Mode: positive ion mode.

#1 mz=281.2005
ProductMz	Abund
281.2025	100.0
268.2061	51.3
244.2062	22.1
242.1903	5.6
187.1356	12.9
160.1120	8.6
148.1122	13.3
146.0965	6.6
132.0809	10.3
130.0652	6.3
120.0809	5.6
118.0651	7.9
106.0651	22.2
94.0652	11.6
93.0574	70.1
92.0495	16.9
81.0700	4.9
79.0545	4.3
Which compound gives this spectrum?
Small ions: 160.1120 C11H14N+, 148.1122 C10H14N+, 146.0965 C10H12N+, 132.0809 C9H10N+, 130.0652 C9H8N+, 120.0809 C8H10N+, 118.0651 C8H8N+, 106.0651 C7H8N+, 94.0652 C6H8N+, 92.0495 C6H6N+, 81.0700 C6H9+, 79.0545 C6H7+. Retention time: 7.3 min.

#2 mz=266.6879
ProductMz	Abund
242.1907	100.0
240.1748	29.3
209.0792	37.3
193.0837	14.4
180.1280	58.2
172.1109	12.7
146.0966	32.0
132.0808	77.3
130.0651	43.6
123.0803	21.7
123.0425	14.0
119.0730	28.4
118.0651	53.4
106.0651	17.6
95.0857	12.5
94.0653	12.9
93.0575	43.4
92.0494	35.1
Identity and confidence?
Not annotated. Retention time: 6.8 min.

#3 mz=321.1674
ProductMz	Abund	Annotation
321.1673	100.0	C16H26NaO5+ (precursor)
303.2312	4.3
303.1953	2.2
275.1994	2.3
263.1626	5.7	C14H24NaO3+ (loss of C2H2O2)
191.0684	3.6	C9H12NaO3+
171.1385	10.3	C10H19O2+
137.0959	2.0	C9H13O+
123.0802	2.4	C8H11O+
113.0597	3.5	C6H9O2+
109.0652	2.5	C7H9O+
107.0857	2.4	C8H11+
105.0700	2.1	C8H9+
97.0648	2.0	C6H9O+
95.0858	2.9	C7H11+
93.0699	3.0	C7H9+
83.0855	2.2	C6H11+
81.0698	2.6	C6H9+
Identity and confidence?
Best ion formula, uncertain: C16H26NaO5+. Retention time: 9.1 min.

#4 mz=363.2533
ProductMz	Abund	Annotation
327.2324	28.1	C22H31O2+ (loss of 2 H2O)
226.9519	18.6
169.1012	18.9	C13H13+
158.9643	44.3
145.1015	13.9	C11H13+
143.0855	13.1	C11H11+
135.0806	14.1	C9H11O+
131.0857	22.3	C10H11+
129.0698	13.0	C10H9+
119.0856	21.6	C9H11+
117.0699	20.4	C9H9+
107.0855	14.3	C8H11+
105.0699	14.0	C8H9+
95.0857	22.9	C7H11+
93.0699	25.4	C7H9+
91.0544	17.2	C7H7+
90.9767	100.0
81.0701	23.6	C6H9+
What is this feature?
Ion formula C22H35O4+; adduct and structure open. Retention time: 9.2 min.

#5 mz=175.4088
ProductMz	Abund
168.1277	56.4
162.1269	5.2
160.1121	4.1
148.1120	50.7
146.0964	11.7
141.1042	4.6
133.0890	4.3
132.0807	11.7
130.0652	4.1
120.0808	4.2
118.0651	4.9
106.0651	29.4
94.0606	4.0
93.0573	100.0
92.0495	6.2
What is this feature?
Not annotated. Retention time: 6.9 min.

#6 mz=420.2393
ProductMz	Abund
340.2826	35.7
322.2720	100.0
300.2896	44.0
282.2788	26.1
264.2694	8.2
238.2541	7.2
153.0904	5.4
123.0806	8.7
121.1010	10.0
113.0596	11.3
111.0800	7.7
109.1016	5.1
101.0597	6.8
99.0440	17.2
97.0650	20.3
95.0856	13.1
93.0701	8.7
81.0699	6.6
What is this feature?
Neutral losses: SO3 to 340.2826. Small ions: 123.0806 C8H11O+, 121.1010 C9H13+, 113.0596 C6H9O2+, 111.0800 C7H11O+, 109.1016 C8H13+, 101.0597 C5H9O2+, 99.0440 C5H7O2+, 97.0650 C6H9O+, 95.0856 C7H11+, 93.0701 C7H9+, 81.0699 C6H9+. Retention time: 8.2 min.

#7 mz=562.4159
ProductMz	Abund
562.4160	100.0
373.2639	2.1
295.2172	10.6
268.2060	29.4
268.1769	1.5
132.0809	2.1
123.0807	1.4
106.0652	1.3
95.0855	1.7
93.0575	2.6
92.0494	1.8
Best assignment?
Small ions: 132.0809 C9H10N+, 95.0855 C7H11+, 92.0494 C6H6N+. Retention time: 9.1 min.

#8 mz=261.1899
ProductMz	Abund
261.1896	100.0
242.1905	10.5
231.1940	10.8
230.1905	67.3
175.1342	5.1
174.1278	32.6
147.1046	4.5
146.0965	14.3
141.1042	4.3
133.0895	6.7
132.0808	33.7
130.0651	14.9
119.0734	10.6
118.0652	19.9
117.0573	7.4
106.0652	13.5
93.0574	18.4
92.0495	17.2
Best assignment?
Unknown. Retention time: 6.7 min.

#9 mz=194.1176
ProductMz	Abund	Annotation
194.1176	100.0	C11H16NO2+ (precursor)
180.8145	6.6
180.1434	40.2
175.1355	4.7
148.1121	8.6	C10H14N+ (loss of CH2O2)
135.0440	51.1	C8H7O2+ (loss of C3H9N)
107.0489	3.7	C7H7O+ (loss of C4H9NO)
106.0651	2.1	C7H8N+ (loss of C4H8O2)
93.0573	13.5	C6H7N+•
What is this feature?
Likely formula C11H15NO2 ([M+H]+, ion C11H16NO2+). Retention time: 8.0 min.

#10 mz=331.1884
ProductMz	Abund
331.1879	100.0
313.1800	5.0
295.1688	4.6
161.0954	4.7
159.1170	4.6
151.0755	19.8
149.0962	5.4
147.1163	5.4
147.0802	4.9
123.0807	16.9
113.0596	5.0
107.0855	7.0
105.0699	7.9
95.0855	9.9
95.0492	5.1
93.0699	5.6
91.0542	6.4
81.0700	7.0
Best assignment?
Ranked ion formulas (unconfirmed): C18H28NaO4+ 0.19. Small ions: 159.1170 C12H15+, 151.0755 C9H11O2+, 149.0962 C10H13O+, 147.0802 C10H11O+, 123.0807 C8H11O+, 113.0596 C6H9O2+, 107.0855 C8H11+, 105.0699 C8H9+, 95.0855 C7H11+, 95.0492 C6H7O+, 93.0699 C7H9+, 91.0542 C7H7+, 81.0700 C6H9+. Commonly read as 91.0542 (benzyl or tropylium), though other structures fit. Retention time: 9.3 min.

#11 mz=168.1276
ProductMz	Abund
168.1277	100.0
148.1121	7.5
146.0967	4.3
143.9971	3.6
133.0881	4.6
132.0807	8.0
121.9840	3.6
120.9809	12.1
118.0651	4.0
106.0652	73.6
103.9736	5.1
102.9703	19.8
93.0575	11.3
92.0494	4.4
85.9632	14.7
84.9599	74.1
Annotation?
Unassigned. Retention time: 7.0 min.

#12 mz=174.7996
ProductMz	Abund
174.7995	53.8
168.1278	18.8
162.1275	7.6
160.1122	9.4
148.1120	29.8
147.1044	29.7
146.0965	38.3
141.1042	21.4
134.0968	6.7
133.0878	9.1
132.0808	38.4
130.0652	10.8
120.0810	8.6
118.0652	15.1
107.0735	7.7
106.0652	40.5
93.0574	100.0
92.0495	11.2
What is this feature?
Not annotated. Retention time: 6.7 min.

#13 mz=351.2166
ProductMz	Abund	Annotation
351.2151	100.0	C20H31O5+ (precursor)
297.1853	21.6	C20H25O2+ (loss of 3 H2O)
293.1359	63.5
199.1105	20.2
163.0748	20.0	C10H11O2+
151.0756	20.6	C9H11O2+
149.0599	20.5	C9H9O2+
145.1011	18.7	C11H13+
137.0594	22.8	C8H9O2+
133.0647	21.5	C9H9O+
123.0420	19.5
121.1011	20.8	C9H13+
121.0649	66.4	C8H9O+
107.0490	17.5	C7H7O+
99.0804	28.1	C6H11O+
93.0700	36.8	C7H9+
81.0701	21.6	C6H9+
79.0545	29.9	C6H7+
Identity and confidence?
Best ion formula, uncertain: C20H31O5+. This spectrum alone may not be enough to confirm it. Retention time: 8.1 min.

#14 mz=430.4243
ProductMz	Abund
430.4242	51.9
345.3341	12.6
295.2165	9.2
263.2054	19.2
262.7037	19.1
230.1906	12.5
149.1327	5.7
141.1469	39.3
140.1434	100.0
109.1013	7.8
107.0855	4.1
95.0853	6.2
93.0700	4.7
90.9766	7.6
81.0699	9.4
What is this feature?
Likely formula C29H52N2 ([M+H]+, ion C29H53N2+). The selected precursor is its M+1 isotope peak. Retention time: 8.8 min.

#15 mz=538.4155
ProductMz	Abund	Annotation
538.4155	100.0	C37H52N3+ (precursor)
349.2639	2.6	C24H33N2+
295.2168	10.7	C20H27N2+
244.2061	36.6	C17H26N+
93.0573	2.5
Which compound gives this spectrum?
Best ion formula, uncertain: C37H52N3+. Retention time: 7.2 min.
Structure candidates for C37H52N3 [M]+, most likely first: C(=CCc1cccnc1)CCCCCCCCC[n+]1cccc(CCCCCCC=CCCc2cccnc2)c1 30%; other 70%

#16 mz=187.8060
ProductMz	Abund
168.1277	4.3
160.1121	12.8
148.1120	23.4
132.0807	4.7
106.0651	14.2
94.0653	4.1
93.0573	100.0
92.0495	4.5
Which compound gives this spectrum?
No confident match or formula. Retention time: 7.3 min.

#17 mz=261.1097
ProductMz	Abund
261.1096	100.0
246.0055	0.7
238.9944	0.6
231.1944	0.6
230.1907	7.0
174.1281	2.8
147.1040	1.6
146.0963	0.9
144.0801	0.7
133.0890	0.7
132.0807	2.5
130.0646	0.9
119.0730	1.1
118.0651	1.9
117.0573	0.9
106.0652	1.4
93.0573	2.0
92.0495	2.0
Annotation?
Ion formula C13H18NaO4+; adduct and structure open. Another ion of the same compound would help confirm this. Retention time: 7.5 min.

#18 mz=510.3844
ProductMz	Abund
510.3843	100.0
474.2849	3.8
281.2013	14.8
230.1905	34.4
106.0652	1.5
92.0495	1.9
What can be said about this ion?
Ranked ion formulas (unconfirmed): C35H48N3+ 0.49. Small ions: 92.0495 C6H6N+. Retention time: 8.0 min.

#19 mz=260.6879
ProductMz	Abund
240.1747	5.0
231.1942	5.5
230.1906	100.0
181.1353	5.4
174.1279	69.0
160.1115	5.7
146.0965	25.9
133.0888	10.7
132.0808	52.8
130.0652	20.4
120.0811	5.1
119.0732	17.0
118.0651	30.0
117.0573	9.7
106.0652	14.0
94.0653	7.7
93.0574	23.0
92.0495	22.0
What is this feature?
Unassigned. Retention time: 6.8 min.

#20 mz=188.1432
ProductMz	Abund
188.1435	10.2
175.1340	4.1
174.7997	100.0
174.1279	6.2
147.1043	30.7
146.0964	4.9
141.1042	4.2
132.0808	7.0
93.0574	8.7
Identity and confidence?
Best ion formula, uncertain: C13H18N+. Some main peaks are unassigned, so the spectrum may be mixed. Retention time: 6.8 min.

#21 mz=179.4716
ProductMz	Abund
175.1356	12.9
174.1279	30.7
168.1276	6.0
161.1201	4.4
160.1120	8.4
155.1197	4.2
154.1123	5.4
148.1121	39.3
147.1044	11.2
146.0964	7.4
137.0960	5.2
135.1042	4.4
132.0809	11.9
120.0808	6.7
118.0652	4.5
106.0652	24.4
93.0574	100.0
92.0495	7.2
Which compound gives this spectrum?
No confident match or formula. Retention time: 7.7 min.

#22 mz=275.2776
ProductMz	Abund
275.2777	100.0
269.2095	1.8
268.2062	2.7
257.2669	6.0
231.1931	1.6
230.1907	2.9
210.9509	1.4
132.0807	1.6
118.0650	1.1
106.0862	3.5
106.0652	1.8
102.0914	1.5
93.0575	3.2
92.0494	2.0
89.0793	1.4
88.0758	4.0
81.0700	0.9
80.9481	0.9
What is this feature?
Neutral losses: H2O to 257.2669. Retention time: 8.7 min.

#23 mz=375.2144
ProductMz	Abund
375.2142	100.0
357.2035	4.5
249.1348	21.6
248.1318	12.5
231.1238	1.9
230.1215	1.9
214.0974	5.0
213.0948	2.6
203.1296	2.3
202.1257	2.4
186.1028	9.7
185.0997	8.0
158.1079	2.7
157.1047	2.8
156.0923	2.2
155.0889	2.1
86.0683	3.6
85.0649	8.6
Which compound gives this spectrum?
Ion formula C20H32NaO5+; adduct and structure open. Another ion of the same compound would help confirm this. Retention time: 7.7 min.

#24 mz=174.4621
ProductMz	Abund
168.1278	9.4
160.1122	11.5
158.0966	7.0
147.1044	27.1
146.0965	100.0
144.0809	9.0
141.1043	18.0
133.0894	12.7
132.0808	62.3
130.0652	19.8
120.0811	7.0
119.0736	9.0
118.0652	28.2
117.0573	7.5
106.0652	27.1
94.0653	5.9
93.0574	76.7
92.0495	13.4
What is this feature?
Unassigned. Retention time: 6.7 min.

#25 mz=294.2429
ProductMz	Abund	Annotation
294.2415	55.9	C18H32NO2+ (precursor)
276.2323	65.6	C18H30NO+ (loss of H2O)
203.1796	9.3	C15H23+ (loss of C3H9NO2)
163.1481	29.9	C12H19+
133.1012	19.5	C10H13+
121.1012	22.5	C9H13+
119.0856	18.3	C9H11+
110.0600	9.0	C6H8NO+
107.0856	35.2	C8H11+
105.0700	13.3	C8H9+
95.0856	18.3	C7H11+
93.0700	100.0	C7H9+
91.0543	33.4	C7H7+
86.0602	16.5	C4H8NO+
82.0653	12.2	C5H8N+
81.0701	22.9	C6H9+
80.0497	9.1	C5H6N+
79.0545	47.1	C6H7+
What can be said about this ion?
A weak lead: SPB 18:4;O2, C18H31NO2, [M+H]+. Retention time: 9.2 min.

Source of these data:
Source given for the study: Coral
MS platform: Q Exactive
Dataset: Coral Organelles
Repository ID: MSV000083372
